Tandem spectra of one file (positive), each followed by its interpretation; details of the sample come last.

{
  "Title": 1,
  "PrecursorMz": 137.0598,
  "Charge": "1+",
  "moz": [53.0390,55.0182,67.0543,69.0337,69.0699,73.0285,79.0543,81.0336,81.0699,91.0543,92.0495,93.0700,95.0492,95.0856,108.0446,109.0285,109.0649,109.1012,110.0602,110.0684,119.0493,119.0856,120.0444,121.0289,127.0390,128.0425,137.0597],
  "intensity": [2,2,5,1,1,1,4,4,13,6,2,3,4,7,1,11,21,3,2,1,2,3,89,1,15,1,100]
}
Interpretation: Ion formula C8H9O2+; adduct and structure open. Retention 4.2 min.

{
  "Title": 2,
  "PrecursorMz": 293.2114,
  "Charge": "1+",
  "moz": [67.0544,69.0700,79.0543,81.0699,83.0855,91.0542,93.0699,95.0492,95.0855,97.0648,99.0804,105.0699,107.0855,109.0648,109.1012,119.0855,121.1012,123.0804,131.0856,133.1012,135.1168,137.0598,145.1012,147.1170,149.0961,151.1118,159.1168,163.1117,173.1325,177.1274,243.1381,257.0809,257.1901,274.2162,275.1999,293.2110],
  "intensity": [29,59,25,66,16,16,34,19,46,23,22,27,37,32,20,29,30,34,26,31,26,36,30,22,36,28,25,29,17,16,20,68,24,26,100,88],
  "ion": ["C5H7+","C5H9+","C6H7+","C6H9+","C6H11+","C7H7+","C7H9+","C6H7O+","C7H11+","C6H9O+","C6H11O+","C8H9+","C8H11+","C7H9O+","C8H13+","C9H11+","","C8H11O+","C10H11+","","C10H15+","C8H9O2+","C11H13+","C11H15+","C10H13O+","C10H15O+","C12H15+","C11H15O+","C13H17+","C12H17O+","","","C18H25O+ (2 H2O lost)","","C18H27O2+ (H2O lost)","precursor"]
}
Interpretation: Ion C18H29O3+, likely [M+H]+ of C18H28O3; structure open. Likely class: Fatty Acyls. Retention 4.2 min.

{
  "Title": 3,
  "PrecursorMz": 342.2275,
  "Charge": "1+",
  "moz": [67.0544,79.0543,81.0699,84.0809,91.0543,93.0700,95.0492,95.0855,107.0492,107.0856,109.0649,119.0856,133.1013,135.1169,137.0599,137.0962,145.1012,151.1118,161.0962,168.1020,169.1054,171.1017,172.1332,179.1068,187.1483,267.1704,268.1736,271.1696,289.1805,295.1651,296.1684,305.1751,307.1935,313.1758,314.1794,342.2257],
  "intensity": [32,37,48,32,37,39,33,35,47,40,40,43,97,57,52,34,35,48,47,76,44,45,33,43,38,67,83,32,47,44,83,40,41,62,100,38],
  "ion": ["C5H7+","C6H7+","C6H9+","","C7H7+","C7H9+","C6H7O+","C7H11+","C7H7O+","C8H11+","C7H9O+","C9H11+","","C10H15+","C8H9O2+","C9H13O+","C11H13+","C10H15O+","C11H13O+","C9H14NO2+","","C9H15O3+","C9H18NO2+","C11H15O2+","C14H19+","","","C18H23O2+ (H9NO3 lost)","C18H25O3+ (2 H2O + NH3 lost)","","","","","","","precursor"]
}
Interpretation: Ion formula C18H32NO5+; adduct and structure open. A better scan would help confirm this. Retention 4.3 min.

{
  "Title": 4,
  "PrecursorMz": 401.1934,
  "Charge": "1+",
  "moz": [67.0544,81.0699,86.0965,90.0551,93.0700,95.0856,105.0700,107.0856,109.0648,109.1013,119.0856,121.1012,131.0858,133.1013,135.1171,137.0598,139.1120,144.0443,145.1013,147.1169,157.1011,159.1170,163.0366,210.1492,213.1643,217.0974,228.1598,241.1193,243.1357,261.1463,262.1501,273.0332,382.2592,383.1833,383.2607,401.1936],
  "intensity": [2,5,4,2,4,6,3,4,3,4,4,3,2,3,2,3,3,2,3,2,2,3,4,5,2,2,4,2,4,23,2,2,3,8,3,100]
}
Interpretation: Precursor loses H2O to 383.1833. Fragments with one fitting formula: 159.1170 C12H15+, 157.1011 C12H13+, 147.1169 C11H15+, 145.1013 C11H13+, 139.1120 C9H15O+, 137.0598 C8H9O2+, 135.1171 C10H15+, 131.0858 C10H11+, 119.0856 C9H11+, 109.1013 C8H13+, 109.0648 C7H9O+, 107.0856 C8H11+, 105.0700 C8H9+, 95.0856 C7H11+, 93.0700 C7H9+, 90.0551 C3H8NO2+, 86.0965 C5H12N+, 81.0699 C6H9+, 67.0544 C5H7+. Often a marker: 86.0965 (leucine or isoleucine immonium); isomers are possible. Retention 4.3 min.

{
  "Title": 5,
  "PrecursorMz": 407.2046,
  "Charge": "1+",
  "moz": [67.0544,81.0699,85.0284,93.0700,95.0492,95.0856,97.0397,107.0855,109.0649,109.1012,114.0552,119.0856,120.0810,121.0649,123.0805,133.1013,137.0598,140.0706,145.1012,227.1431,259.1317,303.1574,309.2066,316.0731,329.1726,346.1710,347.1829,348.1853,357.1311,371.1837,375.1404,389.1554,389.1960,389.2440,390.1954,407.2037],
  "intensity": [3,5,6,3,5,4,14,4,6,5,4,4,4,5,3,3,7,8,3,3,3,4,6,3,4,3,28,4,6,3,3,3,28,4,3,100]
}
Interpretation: Precursor loses 2 H2O to 371.1837, C2H4O2 to 347.1829. Fragments with one fitting formula: 145.1012 C11H13+, 140.0706 C7H10NO2+, 123.0805 C8H11O+, 121.0649 C8H9O+, 120.0810 C8H10N+, 119.0856 C9H11+, 114.0552 C5H8NO2+, 109.1012 C8H13+, 109.0649 C7H9O+, 107.0855 C8H11+, 97.0397 C4H5N2O+, 95.0856 C7H11+, 95.0492 C6H7O+, 93.0700 C7H9+, 85.0284 C4H5O2+, 81.0699 C6H9+, 67.0544 C5H7+. Retention 4.3 min.

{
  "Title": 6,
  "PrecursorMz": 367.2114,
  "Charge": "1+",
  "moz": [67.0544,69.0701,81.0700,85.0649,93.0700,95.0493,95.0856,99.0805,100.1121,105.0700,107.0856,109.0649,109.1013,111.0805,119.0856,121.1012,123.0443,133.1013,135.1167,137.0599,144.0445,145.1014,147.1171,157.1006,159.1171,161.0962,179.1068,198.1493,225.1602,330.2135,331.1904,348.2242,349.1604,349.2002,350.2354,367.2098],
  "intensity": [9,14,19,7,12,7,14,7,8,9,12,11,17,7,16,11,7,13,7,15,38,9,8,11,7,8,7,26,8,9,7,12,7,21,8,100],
  "ion": ["C5H7+","C5H9+","C6H9+","C5H9O+","C7H9+","C6H7O+","C7H11+","C6H11O+","","C8H9+","C8H11+","C7H9O+","C8H13+","C7H11O+","C9H11+","","C7H7O2+","","C10H15+","C8H9O2+","","C11H13+","C11H15+","C12H13+","C12H15+","C11H13O+","C11H15O2+","","","","C20H27O4+ (2 H2O lost)","","","C20H29O5+ (H2O lost)","","precursor"]
}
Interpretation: Ion C20H31O6+, likely [M+H]+ of C20H30O6; structure open. Retention 4.4 min.

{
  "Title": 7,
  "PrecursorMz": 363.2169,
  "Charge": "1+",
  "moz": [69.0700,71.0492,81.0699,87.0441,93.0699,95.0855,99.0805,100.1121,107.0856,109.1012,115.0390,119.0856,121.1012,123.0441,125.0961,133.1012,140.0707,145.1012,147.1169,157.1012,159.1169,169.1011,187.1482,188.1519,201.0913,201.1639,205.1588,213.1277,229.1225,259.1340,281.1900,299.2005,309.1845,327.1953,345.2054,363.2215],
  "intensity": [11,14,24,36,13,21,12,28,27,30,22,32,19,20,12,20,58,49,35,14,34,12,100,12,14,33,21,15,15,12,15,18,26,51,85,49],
  "ion": ["C5H9+","C4H7O+","C6H9+","C4H7O2+","C7H9+","C7H11+","C6H11O+","","C8H11+","C8H13+","C5H7O3+","C9H11+","","C7H7O2+","C8H13O+","","","C11H13+","C11H15+","C12H13+","C12H15+","C13H13+","C14H19+","","C13H13O2+","C15H21+","C14H21O+","C15H17O+","C15H17O2+","","C20H25O+ (CH6O4 lost)","C20H27O2+ (CH2O2 + H2O lost)","C21H25O2+ (3 H2O lost)","C21H27O3+ (2 H2O lost)","C21H29O4+ (H2O lost)",""]
}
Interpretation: Ion C21H31O5+, likely [M+H]+ of C21H30O5; structure open. Retention 4.4 min.

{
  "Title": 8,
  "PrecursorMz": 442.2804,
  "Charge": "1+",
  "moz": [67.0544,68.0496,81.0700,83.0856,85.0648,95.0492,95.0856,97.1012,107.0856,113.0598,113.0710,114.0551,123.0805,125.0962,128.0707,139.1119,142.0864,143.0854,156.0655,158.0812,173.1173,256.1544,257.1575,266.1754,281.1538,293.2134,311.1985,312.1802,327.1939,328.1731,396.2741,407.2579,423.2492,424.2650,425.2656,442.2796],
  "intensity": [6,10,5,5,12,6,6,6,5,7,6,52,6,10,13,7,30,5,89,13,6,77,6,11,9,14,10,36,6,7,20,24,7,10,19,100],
  "ion": ["C5H7+","C4H6N+","C6H9+","C6H11+","C5H9O+","C6H7O+","C7H11+","C7H13+","C8H11+","C6H9O2+","","C5H8NO2+","C8H11O+","C8H13O+","C6H10NO2+","C9H15O+","C7H12NO2+","C11H11+","C7H10NO3+","C7H12NO3+","C9H17O3+","C13H22NO4+","","C15H24NO3+","","C21H27N+•","","C16H26NO5+","","","C22H38NO5+ (CH2O2 lost)","","","","","precursor"]
}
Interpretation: Tentative composition C23H40NO7+. Retention 4.5 min.

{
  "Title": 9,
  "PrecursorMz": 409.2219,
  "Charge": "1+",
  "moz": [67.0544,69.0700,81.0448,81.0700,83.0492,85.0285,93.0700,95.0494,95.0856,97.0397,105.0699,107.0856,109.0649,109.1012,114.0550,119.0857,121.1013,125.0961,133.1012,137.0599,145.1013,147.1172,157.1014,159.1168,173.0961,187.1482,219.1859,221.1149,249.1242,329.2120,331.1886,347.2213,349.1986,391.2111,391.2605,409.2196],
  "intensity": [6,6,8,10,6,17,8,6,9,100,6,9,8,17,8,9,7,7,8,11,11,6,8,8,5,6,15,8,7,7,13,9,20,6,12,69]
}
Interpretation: Fragments with one fitting formula: 159.1168 C12H15+, 157.1014 C12H13+, 147.1172 C11H15+, 145.1013 C11H13+, 137.0599 C8H9O2+, 125.0961 C8H13O+, 119.0857 C9H11+, 114.0550 C5H8NO2+, 109.1012 C8H13+, 109.0649 C7H9O+, 107.0856 C8H11+, 105.0699 C8H9+, 97.0397 C4H5N2O+, 95.0856 C7H11+, 95.0494 C6H7O+, 93.0700 C7H9+, 85.0285 C4H5O2+, 83.0492 C5H7O+, 81.0700 C6H9+, 81.0448 C4H5N2+, 69.0700 C5H9+, 67.0544 C5H7+. Retention 4.5 min.

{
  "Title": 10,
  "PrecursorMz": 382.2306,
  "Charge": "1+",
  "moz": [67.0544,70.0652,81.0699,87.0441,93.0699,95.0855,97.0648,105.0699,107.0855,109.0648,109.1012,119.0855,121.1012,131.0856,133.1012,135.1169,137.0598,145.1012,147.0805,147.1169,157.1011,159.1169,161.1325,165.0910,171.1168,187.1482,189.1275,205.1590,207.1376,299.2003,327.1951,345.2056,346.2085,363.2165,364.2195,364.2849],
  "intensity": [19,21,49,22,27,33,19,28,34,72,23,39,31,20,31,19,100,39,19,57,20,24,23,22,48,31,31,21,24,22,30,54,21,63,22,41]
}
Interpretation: Fragments with one fitting formula: 171.1168 C13H15+, 161.1325 C12H17+, 159.1169 C12H15+, 157.1011 C12H13+, 147.1169 C11H15+, 145.1012 C11H13+, 135.1169 C10H15+, 131.0856 C10H11+, 119.0855 C9H11+, 109.1012 C8H13+, 109.0648 C7H9O+, 107.0855 C8H11+, 105.0699 C8H9+, 97.0648 C6H9O+, 95.0855 C7H11+, 93.0699 C7H9+, 87.0441 C4H7O2+, 81.0699 C6H9+, 70.0652 C4H8N+, 67.0544 C5H7+. Often a marker: 70.0652 (proline immonium); isomers are possible. Retention 4.5 min.

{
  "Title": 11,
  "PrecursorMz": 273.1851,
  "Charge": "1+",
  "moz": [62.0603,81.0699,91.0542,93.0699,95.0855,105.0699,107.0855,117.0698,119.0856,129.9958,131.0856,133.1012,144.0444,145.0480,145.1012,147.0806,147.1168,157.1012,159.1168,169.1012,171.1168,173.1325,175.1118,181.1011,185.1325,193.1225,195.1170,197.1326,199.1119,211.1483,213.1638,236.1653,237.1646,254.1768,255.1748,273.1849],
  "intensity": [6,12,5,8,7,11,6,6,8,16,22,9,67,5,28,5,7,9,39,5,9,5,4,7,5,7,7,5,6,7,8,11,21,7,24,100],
  "ion": ["","C6H9+","C7H7+","C7H9+","C7H11+","C8H9+","C8H11+","C9H9+","C9H11+","","C10H11+","","","","C11H13+","C10H11O+","C11H15+","C12H13+","C12H15+","C13H13+","C13H15+","C13H17+","C12H15O+ (C6H10O lost)","","C14H17+ (C4H8O2 lost)","C12H17O2+ (C6H8 lost)","C15H15+ (C3H10O2 lost)","C15H17+ (C3H8O2 lost)","C14H15O+ (C4H10O lost)","C16H19+ (C2H6O2 lost)","C16H21+ (C2H4O2 lost)","","C18H21+ (2 H2O lost)","","C18H23O+ (H2O lost)","precursor"]
}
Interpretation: Tentative composition C18H25O2+. Retention 4.5 min.

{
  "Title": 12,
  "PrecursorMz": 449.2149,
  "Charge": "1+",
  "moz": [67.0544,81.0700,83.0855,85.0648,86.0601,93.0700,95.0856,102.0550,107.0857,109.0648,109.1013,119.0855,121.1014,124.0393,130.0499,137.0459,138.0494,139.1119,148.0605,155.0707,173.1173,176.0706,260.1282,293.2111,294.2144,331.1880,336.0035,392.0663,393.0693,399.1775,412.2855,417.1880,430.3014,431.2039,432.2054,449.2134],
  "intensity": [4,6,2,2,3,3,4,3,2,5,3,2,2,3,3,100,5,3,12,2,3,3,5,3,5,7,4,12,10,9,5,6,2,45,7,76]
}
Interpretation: Ion C22H34NaO8+, likely [M+Na]+ of C22H34O8; structure open. Retention 4.6 min.

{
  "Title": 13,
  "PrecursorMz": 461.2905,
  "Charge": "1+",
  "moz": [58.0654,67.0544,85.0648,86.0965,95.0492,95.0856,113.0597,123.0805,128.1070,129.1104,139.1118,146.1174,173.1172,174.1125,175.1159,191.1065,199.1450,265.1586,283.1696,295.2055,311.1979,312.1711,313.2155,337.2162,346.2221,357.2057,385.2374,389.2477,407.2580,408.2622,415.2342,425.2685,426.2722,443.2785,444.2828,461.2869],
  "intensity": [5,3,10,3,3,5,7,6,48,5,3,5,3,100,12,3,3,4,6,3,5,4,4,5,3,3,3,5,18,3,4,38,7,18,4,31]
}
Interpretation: Ion formula C27H41O6+; adduct and structure open. A better scan would help confirm this. Much of the strong signal is not assigned to this ion. Retention 4.6 min.

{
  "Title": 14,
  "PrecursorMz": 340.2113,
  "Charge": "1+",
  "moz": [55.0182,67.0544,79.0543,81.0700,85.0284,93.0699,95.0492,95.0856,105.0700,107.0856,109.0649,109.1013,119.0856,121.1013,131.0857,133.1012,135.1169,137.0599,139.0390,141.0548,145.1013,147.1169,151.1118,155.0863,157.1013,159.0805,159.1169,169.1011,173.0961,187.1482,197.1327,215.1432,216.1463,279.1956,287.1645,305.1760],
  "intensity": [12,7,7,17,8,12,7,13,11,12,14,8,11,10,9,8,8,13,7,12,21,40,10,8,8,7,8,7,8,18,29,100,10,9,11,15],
  "ion": ["C3H3O+","C5H7+","C6H7+","C6H9+","C4H5O2+","C7H9+","C6H7O+","C7H11+","C8H9+","C8H11+","C7H9O+","C8H13+","C9H11+","","C10H11+","","C10H15+","C8H9O2+","C7H7O3+","C7H9O3+","C11H13+","C11H15+","C10H15O+","C12H11+","C12H13+","C11H11O+","C12H15+","C13H13+","C12H13O+","C14H19+","C15H17+","C15H19O+","","C17H27O3+ (CH3NO2 lost)","C18H23O3+ (2 H2O + NH3 lost)","C18H25O4+ (H2O + NH3 lost)"]
}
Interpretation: Ion C18H30NO5+, likely [M+NH4]+ of C18H26O5; structure open. Retention 4.6 min.

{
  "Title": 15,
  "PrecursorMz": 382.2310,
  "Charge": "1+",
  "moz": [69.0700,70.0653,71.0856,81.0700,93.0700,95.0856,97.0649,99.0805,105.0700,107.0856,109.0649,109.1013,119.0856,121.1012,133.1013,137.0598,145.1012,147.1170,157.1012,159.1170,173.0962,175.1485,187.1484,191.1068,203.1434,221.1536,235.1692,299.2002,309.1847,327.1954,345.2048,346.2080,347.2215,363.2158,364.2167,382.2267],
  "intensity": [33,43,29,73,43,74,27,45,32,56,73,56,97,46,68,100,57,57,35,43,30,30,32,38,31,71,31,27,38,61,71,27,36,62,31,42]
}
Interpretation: Fragments with one fitting formula: 159.1170 C12H15+, 157.1012 C12H13+, 147.1170 C11H15+, 145.1012 C11H13+, 137.0598 C8H9O2+, 119.0856 C9H11+, 109.1013 C8H13+, 109.0649 C7H9O+, 107.0856 C8H11+, 105.0700 C8H9+, 99.0805 C6H11O+, 97.0649 C6H9O+, 95.0856 C7H11+, 93.0700 C7H9+, 81.0700 C6H9+, 71.0856 C5H11+, 70.0653 C4H8N+, 69.0700 C5H9+. Often a marker: 70.0653 (proline immonium); isomers are possible. Candidate ion formulas, none certain: C17H33N3NaO5+ 0.14. Retention 4.7 min.

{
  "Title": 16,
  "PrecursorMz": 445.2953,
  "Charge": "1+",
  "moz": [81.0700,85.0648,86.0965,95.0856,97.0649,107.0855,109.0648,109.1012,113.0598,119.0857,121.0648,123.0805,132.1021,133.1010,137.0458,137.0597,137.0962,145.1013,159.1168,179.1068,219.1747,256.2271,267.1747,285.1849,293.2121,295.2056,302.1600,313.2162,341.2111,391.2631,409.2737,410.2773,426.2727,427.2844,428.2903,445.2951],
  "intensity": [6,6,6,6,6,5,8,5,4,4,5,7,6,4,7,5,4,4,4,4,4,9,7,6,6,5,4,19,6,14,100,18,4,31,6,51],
  "ion": ["C6H9+","C5H9O+","","C7H11+","C6H9O+","C8H11+","C7H9O+","C8H13+","","C9H11+","C8H9O+","C8H11O+","","","","C8H9O2+","C9H13O+","C11H13+","C12H15+","C11H15O2+","","","C19H23O+","C19H25O2+","C18H29O3+","C21H27O+","","C21H29O2+","C22H29O3+","C27H35O2+ (3 H2O lost)","C27H37O3+ (2 H2O lost)","","","C27H39O4+ (H2O lost)","","precursor"]
}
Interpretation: Ion C27H41O5+, likely [M+H]+ of C27H40O5; structure open. Retention 4.8 min.

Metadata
Organism: Alternaria
MS platform: Q Exactive
This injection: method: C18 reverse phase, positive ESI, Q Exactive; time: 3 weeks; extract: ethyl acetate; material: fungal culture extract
Title: Chemical and Genetic Fungal Diversity
